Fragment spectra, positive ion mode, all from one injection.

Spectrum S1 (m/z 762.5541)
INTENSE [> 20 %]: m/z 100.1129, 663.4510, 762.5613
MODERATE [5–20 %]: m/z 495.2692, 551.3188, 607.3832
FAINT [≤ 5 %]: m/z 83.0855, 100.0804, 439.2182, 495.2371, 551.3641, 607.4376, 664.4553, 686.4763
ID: Low-mass fragments fit 100.1129 C6H14N+, 83.0855 C6H11+. No formula scored well. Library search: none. It comes off at 10.9 min.

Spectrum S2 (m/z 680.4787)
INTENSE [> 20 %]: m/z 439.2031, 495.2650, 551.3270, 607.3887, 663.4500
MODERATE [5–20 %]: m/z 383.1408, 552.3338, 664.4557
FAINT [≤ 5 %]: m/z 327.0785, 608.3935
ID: Likely Tris(2,4-di-tert-butylphenyl)phosphate, CC(C)(C)c1ccc(OP(=O)(Oc2ccc(C(C)(C)C)cc2C(C)(C)C)Oc2ccc(C(C)(C)C)cc2C(C)(C)C)c(C(C)(C)C)c1 (C42H63O4P, [M+NH4]+). Class: Organic phosphoric acids and derivatives. Confidence 0.72. It comes off at 10.9 min.
Candidates for C42H63O4P [M+NH4]+, with the chance of each: Tris(2,4-di-tert-butylphenyl)phosphate, CC(C)(C)c1ccc(OP(=O)(Oc2ccc(C(C)(C)C)cc2C(C)(C)C)Oc2ccc(C(C)(C)C)cc2C(C)(C)C)c(C(C)(C)C)c1 (0.72); tris(3,5-ditert-butylphenyl) phosphate, CC(C)(C)c1cc(OP(=O)(Oc2cc(C(C)(C)C)cc(C(C)(C)C)c2)Oc2cc(C(C)(C)C)cc(C(C)(C)C)c2)cc(C(C)(C)C)c1 (0.04); other (0.24)
Peak assignments: 383.1408 C22H24O4P+; 439.2031 C26H32O4P+; 495.2650 C30H40O4P+; 551.3270 C34H48O4P+; 552.3338 C34H49O4P+•; 607.3887 C38H56O4P+; 663.4500 C42H64O4P+

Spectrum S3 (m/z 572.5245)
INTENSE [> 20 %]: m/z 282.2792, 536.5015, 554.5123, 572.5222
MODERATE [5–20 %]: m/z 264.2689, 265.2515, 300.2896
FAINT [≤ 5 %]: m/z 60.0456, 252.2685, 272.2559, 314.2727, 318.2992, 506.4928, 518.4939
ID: Tentatively the lipid Cer 34:0;O4 (C34H69NO5, [M+H]+). Confidence 0.55. It comes off at 10.9 min.
Peak assignments: 252.2685 C17H34N+; 264.2689 C18H34N+; 265.2515 C18H33O+; 282.2792 C18H36NO+; 300.2896 C18H38NO2+; 536.5015 C34H66NO3+; 554.5123 C34H68NO4+; 572.5222 C34H70NO5+ precursor

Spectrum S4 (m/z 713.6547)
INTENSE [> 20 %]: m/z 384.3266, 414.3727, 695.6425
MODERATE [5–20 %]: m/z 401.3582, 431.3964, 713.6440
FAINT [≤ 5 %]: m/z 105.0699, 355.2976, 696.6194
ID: Tentative composition C46H85N2O3+. Confidence 0.65. It comes off at 10.9 min.
Peak assignments: 105.0699 C8H9+; 384.3266 C26H42NO+; 414.3727 C28H48NO+; 695.6425 C46H83N2O2+

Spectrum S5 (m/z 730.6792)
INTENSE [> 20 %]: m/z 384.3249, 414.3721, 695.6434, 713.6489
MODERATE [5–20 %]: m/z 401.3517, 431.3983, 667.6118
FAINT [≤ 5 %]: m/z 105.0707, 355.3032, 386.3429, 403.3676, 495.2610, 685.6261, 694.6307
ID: Mass differences fit H2O + NH3 to 695.6434. Formula candidates: C44H89N3NaO3+ (score 0.17, explains 87%). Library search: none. It comes off at 10.9 min.

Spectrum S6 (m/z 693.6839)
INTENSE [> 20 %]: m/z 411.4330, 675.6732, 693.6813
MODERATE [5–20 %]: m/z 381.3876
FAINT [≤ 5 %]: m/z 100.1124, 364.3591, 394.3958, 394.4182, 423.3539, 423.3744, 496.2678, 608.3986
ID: Tentative composition C44H89N2O3+. Confidence 0.68. It comes off at 10.9 min.
Peak assignments: 364.3591 C24H46NO+; 411.4330 C26H55N2O+; 675.6732 C44H87N2O2+; 693.6813 C44H89N2O3+ precursor

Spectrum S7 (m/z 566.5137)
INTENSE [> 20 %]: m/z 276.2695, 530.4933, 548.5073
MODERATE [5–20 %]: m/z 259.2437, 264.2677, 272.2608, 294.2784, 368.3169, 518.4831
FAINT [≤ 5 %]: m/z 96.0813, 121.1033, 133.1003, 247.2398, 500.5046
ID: C35H68NO4+; most likely C35H67NO4 as [M+H]+. No structure assigned. Class: Sphingolipids. Confidence 0.99. It comes off at 11.0 min.
Peak assignments: 133.1003 C10H13+; 259.2437 C19H31+; 264.2677 C18H34N+; 276.2695 C19H34N+; 294.2784 C19H36NO+; 368.3169 C22H42NO3+; 500.5046 C31H66NO3+; 530.4933 C35H64NO2+; 548.5073 C35H66NO3+

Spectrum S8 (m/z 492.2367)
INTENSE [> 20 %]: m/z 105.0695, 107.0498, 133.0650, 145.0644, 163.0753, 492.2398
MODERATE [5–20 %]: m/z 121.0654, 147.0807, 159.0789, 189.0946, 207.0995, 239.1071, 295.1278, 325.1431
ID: C29H34NO6+; most likely C29H30O6 as [M+NH4]+. No structure assigned. Confidence 0.94. It comes off at 11.0 min.
Candidates for C29H30O6 [M+NH4]+, with the chance of each: c1ccc(OCC2CO2)c(Cc2cccc(Cc3ccccc3OCC3CO3)c2OCC2CO2)c1 (0.09); CC(c1ccc(OCC2CO2)cc1)(c1ccc(OCC2CO2)cc1)c1ccc(OCC2CO2)cc1 (0.06); c1cc(OCC2CO2)ccc1Cc1ccc(Cc2ccc(OCC3CO3)cc2)c(OCC2CO2)c1 (0.04); other (0.81)
Peak assignments: 105.0695 C8H9+; 107.0498 C7H7O+; 121.0654 C8H9O+; 133.0650 C9H9O+; 145.0644 C10H9O+; 147.0807 C10H11O+; 163.0753 C10H11O2+; 239.1071 C16H15O2+; 325.1431 C20H21O4+; 492.2398 C29H34NO6+ precursor

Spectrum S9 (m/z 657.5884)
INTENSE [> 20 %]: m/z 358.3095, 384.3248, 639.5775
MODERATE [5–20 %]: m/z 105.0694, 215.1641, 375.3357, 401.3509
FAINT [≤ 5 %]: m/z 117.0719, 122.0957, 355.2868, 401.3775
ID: C42H77N2O3+; most likely C42H76N2O3 as [M+H]+. No structure assigned. Class: Fatty Acyls. Confidence 0.85. It comes off at 11.0 min.
Peak assignments: 105.0694 C8H9+; 215.1641 C12H23O3+; 358.3095 C24H40NO+; 375.3357 C24H43N2O+; 384.3248 C26H42NO+; 401.3509 C26H45N2O+

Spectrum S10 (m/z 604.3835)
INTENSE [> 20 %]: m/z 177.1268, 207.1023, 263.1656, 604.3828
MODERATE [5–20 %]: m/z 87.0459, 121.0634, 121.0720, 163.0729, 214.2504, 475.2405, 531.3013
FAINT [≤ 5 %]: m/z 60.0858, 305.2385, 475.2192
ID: Likely Cc1cc(CCC(=O)OCCOCCOCCOC(=O)CCc2cc(C)c(O)c(C(C)(C)C)c2)cc(C(C)(C)C)c1O (C34H50O8, [M+NH4]+). Class: Benzene and substituted derivatives. Confidence 0.82. It comes off at 11.0 min.
Candidates for C34H50O8 [M+NH4]+, with the chance of each: Cc1cc(CCC(=O)OCCOCCOCCOC(=O)CCc2cc(C)c(O)c(C(C)(C)C)c2)cc(C(C)(C)C)c1O (0.82); other (0.18)
Peak assignments: 177.1268 C12H17O+ (*Cc1cc(C)c(O)c(C(C)(C)C)c1); 207.1023 C12H15O3+; 263.1656 C16H23O3+ (*CCOC(=O)CCc1cc(C)c(O)c(C(C)(C)C)c1); 604.3828 C34H54NO8+ precursor

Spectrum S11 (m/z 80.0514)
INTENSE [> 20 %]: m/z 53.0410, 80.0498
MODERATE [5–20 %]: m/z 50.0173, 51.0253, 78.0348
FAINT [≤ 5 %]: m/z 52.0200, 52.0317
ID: Composition C5H6N+; not identified further. It comes off at 11.0 min.

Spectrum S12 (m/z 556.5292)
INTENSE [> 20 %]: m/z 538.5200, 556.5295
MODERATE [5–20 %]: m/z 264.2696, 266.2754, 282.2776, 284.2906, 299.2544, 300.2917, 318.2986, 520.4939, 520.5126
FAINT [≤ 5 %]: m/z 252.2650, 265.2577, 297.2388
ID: Probably Cer 34:0;O3, C34H69NO4, as [M+H]+. A better scan would help confirm this. Confidence 0.85. It comes off at 11.0 min.
Peak assignments: 264.2696 C18H34N+; 282.2776 C18H36NO+; 300.2917 C18H38NO2+; 318.2986 C18H40NO3+; 520.5126 C34H66NO2+; 538.5200 C34H68NO3+; 556.5295 C34H70NO4+ precursor

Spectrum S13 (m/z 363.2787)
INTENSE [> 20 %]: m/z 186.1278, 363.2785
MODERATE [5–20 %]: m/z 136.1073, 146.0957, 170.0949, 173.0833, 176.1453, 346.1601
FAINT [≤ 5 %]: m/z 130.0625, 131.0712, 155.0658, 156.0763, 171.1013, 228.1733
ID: [M+H]+ of C25H34N2; best candidate, uncertain: Bis(2,6-diisopropylphenyl)carbodiimide, CC(C)c1cccc(C(C)C)c1N=C=Nc1c(C(C)C)cccc1C(C)C. A better scan would help confirm this. Confidence 0.62. It comes off at 11.1 min.
Candidates for C25H34N2 [M+H]+, with the chance of each: Bis(2,6-diisopropylphenyl)carbodiimide, CC(C)c1cccc(C(C)C)c1N=C=Nc1c(C(C)C)cccc1C(C)C (0.62); N,N'-bis[2,3-di(propan-2-yl)phenyl]methanediimine, CC(C)c1cccc(N=C=Nc2cccc(C(C)C)c2C(C)C)c1C(C)C (0.04); N,N'-bis[2,4-di(propan-2-yl)phenyl]methanediimine, CC(C)c1ccc(N=C=Nc2ccc(C(C)C)cc2C(C)C)c(C(C)C)c1 (0.04); other (0.30)
Peak assignments: 146.0957 C10H12N+; 186.1278 C13H16N+; 363.2785 C25H35N2+ precursor

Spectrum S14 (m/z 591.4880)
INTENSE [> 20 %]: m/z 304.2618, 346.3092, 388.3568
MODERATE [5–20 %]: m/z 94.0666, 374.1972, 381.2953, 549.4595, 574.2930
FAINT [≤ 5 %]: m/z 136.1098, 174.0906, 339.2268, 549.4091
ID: C39H63N2O2+; most likely C39H62N2O2 as [M+H]+. No structure assigned. Class: Benzene and substituted derivatives. Confidence 0.89. It comes off at 11.1 min.
Candidates for C39H62N2O2 [M+H]+, with the chance of each: CCCCCCCCCCCCCC(=O)N(C(=O)Nc1c(C(C)C)cccc1C(C)C)c1c(C(C)C)cccc1C(C)C (in silico) (0.19); other (0.81)
Peak assignments: 304.2618 C20H34NO+; 346.3092 C23H40NO+; 388.3568 C26H46NO+

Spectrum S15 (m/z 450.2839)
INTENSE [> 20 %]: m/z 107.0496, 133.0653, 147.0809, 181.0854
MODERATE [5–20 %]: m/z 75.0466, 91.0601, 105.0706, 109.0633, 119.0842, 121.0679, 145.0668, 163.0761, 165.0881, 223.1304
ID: Tentative composition C25H40NO6+. This spectrum alone may not be enough to confirm it. Confidence 0.54. It comes off at 11.1 min.
Peak assignments: 105.0706 C8H9+; 107.0496 C7H7O+; 133.0653 C9H9O+; 147.0809 C10H11O+; 163.0761 C10H11O2+; 181.0854 C10H13O3+

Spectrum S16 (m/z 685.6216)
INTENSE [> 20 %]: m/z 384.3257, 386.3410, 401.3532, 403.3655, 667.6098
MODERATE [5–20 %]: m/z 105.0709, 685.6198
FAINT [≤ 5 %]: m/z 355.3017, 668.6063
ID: C44H81N2O3+; most likely C44H80N2O3 as [M+H]+. No structure assigned. Class: Fatty Acyls. Confidence 0.88. It comes off at 11.1 min.
Candidates for C44H80N2O3 [M+H]+, with the chance of each: CCCCCCCCCCCCCCCCCC(=O)NCc1cccc(CNC(=O)CCCCCCCCCCC(O)CCCCCC)c1 (0.23); CCCCCCCCCCCCCCCCCC(=O)NCc1cccc(CNC(=O)CCCCCCCCCCCCCCCCCO)c1 (in silico) (0.03); other (0.74)
Peak assignments: 105.0709 C8H9+; 384.3257 C26H42NO+; 386.3410 C26H44NO+; 401.3532 C26H45N2O+; 667.6098 C44H79N2O2+; 685.6198 C44H81N2O3+ precursor

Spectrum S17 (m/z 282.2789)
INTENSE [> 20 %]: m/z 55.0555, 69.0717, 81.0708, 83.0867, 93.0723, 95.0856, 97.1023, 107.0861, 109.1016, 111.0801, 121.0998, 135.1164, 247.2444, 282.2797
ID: Composition C18H36NO+; not identified further. A better scan would help confirm this. It comes off at 11.1 min.

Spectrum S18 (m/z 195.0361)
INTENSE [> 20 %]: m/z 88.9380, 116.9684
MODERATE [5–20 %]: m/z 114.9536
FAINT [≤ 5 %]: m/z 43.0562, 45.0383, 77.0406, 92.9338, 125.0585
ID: Reads as inorganic or metal-containing ion. Confidence 0.80. It comes off at 11.1 min.

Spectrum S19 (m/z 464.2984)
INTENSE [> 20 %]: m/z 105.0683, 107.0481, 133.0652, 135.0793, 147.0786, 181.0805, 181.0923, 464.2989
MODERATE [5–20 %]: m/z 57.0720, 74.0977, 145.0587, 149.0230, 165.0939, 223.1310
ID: Tentative composition C26H42NO6+. A better scan would help confirm this. It comes off at 11.1 min.

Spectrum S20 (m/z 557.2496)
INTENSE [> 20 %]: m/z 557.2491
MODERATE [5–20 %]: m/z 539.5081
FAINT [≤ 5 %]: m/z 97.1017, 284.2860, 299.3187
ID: Tentative composition C32H38NaO7+. This ion alone may not settle the call. It comes off at 11.1 min.

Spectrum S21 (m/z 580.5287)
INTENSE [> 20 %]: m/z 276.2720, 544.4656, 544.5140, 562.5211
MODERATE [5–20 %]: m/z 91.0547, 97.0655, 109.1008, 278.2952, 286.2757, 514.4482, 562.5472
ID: Tentatively the lipid Cer 36:2;O3 (C36H69NO4, [M+H]+). It comes off at 11.1 min.

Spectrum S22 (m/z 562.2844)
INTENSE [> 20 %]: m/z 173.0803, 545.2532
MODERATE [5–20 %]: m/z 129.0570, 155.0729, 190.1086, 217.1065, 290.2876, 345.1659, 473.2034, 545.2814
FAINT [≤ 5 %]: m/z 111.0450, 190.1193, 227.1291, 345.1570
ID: Tentative composition C26H44NO12+. It comes off at 11.1 min.

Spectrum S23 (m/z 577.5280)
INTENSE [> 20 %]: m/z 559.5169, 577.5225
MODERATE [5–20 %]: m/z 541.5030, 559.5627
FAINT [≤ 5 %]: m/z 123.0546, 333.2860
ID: Mass differences fit H2O to 559.5169. Formula candidates: C36H69N2O3+ (score 0.83, explains 50%). Top candidate: [M+H]+ of C36H68N2O3. Assuming C36H69N2O3+: fragments: 559.5169 C36H67N2O2+, 123.0546 C6H7N2O+. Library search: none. It comes off at 11.2 min.

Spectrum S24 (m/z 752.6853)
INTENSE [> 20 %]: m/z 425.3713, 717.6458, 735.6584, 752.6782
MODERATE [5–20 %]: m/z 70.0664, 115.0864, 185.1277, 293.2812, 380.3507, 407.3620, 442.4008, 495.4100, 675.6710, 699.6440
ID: Mass differences fit NH3 to 735.6584, H2O + NH3 to 717.6458. Low-mass fragments fit 115.0864 C5H11N2O+. No formula scored well. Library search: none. It comes off at 11.2 min.

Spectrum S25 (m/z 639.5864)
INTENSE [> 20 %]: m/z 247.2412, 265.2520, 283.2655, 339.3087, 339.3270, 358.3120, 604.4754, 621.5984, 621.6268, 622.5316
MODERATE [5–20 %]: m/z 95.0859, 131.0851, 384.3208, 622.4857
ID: Low-mass fragments fit 131.0851 C10H11+, 95.0859 C7H11+. No formula scored well. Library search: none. It comes off at 11.2 min.

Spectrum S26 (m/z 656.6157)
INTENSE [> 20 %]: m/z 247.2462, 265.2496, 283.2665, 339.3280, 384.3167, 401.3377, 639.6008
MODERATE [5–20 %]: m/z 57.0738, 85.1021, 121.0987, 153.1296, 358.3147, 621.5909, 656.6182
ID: Tentative composition C40H82NO5+. This ion alone may not settle the call. Much of the strong signal is not assigned to this ion. It comes off at 11.2 min.

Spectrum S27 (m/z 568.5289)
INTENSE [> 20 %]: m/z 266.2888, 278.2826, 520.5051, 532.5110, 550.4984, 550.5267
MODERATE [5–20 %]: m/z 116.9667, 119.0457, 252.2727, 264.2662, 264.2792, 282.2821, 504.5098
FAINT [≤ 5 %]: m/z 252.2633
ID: Tentative composition C35H70NO4+. This ion alone may not settle the call. It comes off at 11.2 min.

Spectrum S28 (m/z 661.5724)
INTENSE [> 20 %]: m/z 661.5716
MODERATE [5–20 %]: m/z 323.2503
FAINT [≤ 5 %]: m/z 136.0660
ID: Composition C40H78NaO5+; not identified further. This ion alone may not settle the call. It comes off at 11.2 min.

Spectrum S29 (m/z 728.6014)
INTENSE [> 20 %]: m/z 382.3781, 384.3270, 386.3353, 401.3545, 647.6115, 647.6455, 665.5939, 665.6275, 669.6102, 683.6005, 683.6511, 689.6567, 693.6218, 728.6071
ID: No formula scored well. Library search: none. It comes off at 11.2 min.

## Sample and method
Source given for the study: unidentified soil organisms
Instrument: TripleTOF 5600
Method: positive mode, TripleTOF 5600
Material: soil
Study: Nitrogen deposition soil samples
Keywords: untargeted soil metabolomics
Repository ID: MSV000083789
